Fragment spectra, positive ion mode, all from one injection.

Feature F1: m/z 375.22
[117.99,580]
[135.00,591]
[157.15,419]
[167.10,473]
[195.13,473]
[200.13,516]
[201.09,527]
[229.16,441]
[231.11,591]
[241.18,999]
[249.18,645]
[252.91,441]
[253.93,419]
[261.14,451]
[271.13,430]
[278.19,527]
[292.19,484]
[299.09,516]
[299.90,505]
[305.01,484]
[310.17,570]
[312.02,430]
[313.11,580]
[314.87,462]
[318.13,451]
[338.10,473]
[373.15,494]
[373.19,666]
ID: Tentative composition C22H31O5+. This scan alone may not settle the call. It comes off at 208 s.

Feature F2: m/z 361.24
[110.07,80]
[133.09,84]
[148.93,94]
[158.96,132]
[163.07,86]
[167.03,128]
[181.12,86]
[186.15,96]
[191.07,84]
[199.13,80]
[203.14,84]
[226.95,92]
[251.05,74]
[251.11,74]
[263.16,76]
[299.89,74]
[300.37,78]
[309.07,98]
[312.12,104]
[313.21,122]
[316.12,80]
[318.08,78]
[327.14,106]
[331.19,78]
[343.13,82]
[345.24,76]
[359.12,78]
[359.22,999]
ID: Tentative composition C22H33O4+. This scan alone may not settle the call. It comes off at 360 s.

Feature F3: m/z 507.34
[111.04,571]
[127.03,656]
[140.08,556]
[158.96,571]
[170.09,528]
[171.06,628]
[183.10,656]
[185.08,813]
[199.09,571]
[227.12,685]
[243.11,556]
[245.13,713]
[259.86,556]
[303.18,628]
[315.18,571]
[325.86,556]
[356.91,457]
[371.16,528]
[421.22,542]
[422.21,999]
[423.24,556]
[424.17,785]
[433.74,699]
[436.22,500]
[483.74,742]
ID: Tentative composition C29H47O7+. This scan alone may not settle the call. It comes off at 380 s.

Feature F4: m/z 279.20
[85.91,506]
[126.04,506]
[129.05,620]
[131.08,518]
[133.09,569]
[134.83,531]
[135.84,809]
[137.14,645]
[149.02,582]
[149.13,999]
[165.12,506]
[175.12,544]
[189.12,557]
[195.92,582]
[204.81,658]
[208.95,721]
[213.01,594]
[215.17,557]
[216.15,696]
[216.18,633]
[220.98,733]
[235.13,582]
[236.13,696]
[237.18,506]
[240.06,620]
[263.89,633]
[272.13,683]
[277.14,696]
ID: Tentative composition C17H27O3+. This scan alone may not settle the call. It comes off at 394 s.

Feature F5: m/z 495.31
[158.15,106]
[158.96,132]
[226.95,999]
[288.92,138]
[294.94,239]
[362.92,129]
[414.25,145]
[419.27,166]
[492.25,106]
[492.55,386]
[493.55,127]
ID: Tentative composition C29H44NaO5+. Another ion of the same compound would help confirm this. It comes off at 608 s.

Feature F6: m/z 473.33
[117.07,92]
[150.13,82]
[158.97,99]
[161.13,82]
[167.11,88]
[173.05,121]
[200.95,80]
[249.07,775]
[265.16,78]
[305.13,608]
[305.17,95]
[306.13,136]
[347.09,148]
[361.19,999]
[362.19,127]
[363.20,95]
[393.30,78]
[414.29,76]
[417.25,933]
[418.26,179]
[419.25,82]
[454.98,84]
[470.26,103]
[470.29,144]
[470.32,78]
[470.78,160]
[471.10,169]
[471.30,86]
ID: Tentative composition C29H45O5+. It comes off at 608 s.

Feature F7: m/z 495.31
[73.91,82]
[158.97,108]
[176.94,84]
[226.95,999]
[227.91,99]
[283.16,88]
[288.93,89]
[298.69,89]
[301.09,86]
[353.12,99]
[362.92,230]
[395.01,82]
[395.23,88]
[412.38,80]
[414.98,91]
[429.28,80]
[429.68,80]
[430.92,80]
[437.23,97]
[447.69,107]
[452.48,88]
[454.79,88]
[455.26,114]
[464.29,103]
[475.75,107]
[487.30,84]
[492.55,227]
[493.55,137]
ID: Tentative composition C29H44NaO5+. Another ion of the same compound would help confirm this. It comes off at 609 s.

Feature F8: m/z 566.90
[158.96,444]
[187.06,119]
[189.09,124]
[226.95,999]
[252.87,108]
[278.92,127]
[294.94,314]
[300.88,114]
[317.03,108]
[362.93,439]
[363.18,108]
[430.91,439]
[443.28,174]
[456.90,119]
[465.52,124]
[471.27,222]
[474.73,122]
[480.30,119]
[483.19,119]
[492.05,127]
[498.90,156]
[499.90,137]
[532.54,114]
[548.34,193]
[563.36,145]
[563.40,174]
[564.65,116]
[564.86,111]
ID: Reads as inorganic or metal-containing ion. This scan alone may not settle the call. It comes off at 644 s.

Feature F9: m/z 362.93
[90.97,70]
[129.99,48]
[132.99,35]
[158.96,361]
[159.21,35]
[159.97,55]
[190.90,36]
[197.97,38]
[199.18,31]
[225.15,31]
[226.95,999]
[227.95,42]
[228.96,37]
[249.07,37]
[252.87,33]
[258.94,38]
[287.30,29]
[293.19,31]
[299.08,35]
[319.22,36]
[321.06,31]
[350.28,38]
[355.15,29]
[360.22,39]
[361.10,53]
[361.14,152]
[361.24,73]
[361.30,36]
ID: Reads as inorganic or metal-containing ion. It comes off at 659 s.

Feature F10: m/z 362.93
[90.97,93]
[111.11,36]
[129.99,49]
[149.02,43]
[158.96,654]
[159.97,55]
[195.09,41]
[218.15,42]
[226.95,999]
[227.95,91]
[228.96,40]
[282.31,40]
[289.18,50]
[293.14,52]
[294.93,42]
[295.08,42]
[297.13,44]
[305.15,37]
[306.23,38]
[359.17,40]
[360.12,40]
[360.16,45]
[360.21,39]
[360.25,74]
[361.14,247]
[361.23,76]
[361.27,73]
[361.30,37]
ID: Reads as inorganic or metal-containing ion. It comes off at 689 s.

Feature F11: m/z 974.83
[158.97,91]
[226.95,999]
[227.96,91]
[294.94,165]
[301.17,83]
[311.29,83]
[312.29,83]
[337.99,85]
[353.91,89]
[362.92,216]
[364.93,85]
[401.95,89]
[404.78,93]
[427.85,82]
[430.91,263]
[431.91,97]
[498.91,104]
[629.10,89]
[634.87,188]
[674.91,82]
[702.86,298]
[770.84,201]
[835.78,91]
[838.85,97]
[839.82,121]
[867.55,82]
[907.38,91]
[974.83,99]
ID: Tentative composition C58H113NNaO8+. Another ion of the same compound would help confirm this. It comes off at 709 s.

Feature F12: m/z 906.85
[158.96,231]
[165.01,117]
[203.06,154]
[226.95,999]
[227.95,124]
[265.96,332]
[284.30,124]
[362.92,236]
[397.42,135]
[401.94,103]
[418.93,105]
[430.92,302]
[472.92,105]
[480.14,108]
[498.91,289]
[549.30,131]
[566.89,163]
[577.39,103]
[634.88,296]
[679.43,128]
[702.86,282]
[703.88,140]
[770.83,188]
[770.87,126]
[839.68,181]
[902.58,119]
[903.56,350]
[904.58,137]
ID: Tentative composition C57H112NO6+. This scan alone may not settle the call. It comes off at 711 s.

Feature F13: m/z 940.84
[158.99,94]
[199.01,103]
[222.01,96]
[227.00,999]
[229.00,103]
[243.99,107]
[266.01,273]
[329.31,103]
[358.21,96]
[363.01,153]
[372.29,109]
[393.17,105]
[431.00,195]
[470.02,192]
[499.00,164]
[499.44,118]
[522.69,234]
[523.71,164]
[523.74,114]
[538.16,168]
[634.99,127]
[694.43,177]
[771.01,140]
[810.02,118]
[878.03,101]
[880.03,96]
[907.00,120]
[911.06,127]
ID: Tentative composition C60H110NO6+. This scan alone may not settle the call. It comes off at 720 s.

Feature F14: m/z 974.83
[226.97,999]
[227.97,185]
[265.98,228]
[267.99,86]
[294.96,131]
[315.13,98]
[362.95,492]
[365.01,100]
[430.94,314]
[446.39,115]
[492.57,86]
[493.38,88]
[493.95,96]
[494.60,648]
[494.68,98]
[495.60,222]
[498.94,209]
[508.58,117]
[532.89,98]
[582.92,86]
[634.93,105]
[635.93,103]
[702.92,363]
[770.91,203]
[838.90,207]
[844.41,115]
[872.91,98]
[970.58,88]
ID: Tentative composition C58H113NNaO8+. Another ion of the same compound would help confirm this. It comes off at 741 s.

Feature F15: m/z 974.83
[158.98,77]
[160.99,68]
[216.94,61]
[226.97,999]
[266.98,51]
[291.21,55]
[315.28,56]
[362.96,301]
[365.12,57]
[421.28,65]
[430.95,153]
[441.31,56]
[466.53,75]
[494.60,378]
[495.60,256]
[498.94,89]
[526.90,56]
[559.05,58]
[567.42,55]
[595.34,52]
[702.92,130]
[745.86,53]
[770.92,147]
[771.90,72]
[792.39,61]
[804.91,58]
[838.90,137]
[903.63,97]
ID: Tentative composition C58H113NNaO8+. Another ion of the same compound would help confirm this. It comes off at 742 s.

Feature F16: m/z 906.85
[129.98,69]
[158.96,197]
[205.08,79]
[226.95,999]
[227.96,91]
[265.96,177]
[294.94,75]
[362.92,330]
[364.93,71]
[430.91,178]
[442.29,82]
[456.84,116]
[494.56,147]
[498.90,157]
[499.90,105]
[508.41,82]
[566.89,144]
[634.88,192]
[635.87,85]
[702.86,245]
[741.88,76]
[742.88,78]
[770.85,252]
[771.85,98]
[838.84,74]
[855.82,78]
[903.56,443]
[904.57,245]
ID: Tentative composition C57H112NO6+. This scan alone may not settle the call. It comes off at 744 s.

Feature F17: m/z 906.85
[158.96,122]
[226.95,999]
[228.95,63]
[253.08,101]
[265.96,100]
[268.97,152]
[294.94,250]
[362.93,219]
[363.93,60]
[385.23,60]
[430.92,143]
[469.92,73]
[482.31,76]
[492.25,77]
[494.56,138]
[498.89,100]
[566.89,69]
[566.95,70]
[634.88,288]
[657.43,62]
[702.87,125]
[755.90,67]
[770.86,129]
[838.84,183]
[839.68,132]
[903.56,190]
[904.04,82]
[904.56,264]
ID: Tentative composition C57H112NO6+. It comes off at 745 s.

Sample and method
Organism: Cyanobacteria
Instrument: maXis
Preparation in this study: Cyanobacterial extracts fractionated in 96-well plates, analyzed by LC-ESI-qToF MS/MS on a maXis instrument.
Run details: method: LC-ESI-qToF MS/MS, maXis
Title: Cyanobacteria
